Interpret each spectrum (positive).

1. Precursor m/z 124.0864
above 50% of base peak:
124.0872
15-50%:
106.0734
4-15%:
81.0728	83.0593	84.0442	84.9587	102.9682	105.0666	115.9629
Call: Composition C6H10N3+; not identified further. A better scan would help confirm this. Retention 324 s.

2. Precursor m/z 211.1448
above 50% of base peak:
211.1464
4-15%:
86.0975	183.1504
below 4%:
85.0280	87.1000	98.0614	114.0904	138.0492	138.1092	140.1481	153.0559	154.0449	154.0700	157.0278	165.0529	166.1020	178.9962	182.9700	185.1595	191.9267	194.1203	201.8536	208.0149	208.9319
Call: Neutral losses: CO to 183.1504. Small ions: 98.0614 C5H8NO+, 86.0975 C5H12N+. Retention 330 s.

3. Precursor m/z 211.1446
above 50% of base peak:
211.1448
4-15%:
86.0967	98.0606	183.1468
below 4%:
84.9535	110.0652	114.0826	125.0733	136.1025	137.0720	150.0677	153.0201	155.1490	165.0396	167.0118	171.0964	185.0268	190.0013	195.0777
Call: Ion C11H19N2O2+, likely [M+H]+ of C11H18N2O2; structure open. Retention 353 s.

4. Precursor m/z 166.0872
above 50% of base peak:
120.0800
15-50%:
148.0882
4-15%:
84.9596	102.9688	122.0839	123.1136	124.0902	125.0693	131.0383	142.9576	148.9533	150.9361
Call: Ion C9H12NO2+, likely [M+H]+ of C9H11NO2; structure open. (p = 0.88). Retention 355 s.
Assigned peaks: 120.0800 C8H10N+
Structure candidates for C9H11NO2 [M+H]+, most likely first: Phenylalanine, NC(Cc1ccccc1)C(=O)O (0.16) | not listed (0.84)

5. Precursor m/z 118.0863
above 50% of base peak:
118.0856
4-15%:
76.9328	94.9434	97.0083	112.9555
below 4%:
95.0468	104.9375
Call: Best ion formula, uncertain: C5H12NO2+. A better scan would help confirm this. Retention 375 s.

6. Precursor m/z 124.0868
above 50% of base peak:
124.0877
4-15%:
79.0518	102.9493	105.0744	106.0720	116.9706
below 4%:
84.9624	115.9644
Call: Best ion formula, uncertain: C6H10N3+. Retention 386 s.

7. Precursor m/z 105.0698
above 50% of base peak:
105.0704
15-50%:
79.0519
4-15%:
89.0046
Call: Composition C8H9+; not identified further. A better scan would help confirm this. Retention 418 s.

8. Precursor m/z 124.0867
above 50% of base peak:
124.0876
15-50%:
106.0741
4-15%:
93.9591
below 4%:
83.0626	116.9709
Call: Composition C6H10N3+; not identified further. A better scan would help confirm this. Retention 440 s.

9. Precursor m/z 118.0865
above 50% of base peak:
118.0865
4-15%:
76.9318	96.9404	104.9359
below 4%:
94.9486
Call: Best ion formula, uncertain: C5H12NO2+. Retention 443 s.

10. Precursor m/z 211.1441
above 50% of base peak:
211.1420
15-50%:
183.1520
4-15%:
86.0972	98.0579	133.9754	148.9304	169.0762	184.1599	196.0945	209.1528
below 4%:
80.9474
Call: Best ion formula, uncertain: C11H19N2O2+. Retention 447 s.

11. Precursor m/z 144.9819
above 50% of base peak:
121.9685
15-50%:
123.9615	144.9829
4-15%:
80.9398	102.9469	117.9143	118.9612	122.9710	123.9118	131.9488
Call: Likely inorganic or metal-containing ion. (p = 0.80). Retention 463 s.

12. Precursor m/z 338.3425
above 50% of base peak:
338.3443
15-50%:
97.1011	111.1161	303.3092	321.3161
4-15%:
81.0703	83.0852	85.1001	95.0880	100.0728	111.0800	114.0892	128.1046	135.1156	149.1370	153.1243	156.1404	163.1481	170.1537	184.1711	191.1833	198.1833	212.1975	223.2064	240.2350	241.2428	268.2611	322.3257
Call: Probably FA 22:1 amide, C22H43NO, as [M+H]+. Retention 470 s.

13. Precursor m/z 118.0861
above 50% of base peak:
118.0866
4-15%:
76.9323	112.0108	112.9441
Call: Composition C5H12NO2+; not identified further. Retention 473 s.

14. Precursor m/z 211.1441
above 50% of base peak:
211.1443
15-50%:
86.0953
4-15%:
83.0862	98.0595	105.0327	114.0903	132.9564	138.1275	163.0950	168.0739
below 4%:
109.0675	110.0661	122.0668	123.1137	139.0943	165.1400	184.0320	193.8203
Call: Ion C11H19N2O2+, likely [M+H]+ of C11H18N2O2; structure open. Retention 480 s.

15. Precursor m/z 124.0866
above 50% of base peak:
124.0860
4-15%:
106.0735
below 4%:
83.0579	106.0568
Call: Composition C6H10N3+; not identified further. A better scan would help confirm this. Retention 492 s.

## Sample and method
Species named by the depositors: Escherichia coli
Instrument: maXis 4G
Run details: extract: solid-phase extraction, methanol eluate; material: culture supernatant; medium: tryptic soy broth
Project: AMG Bloom Attack
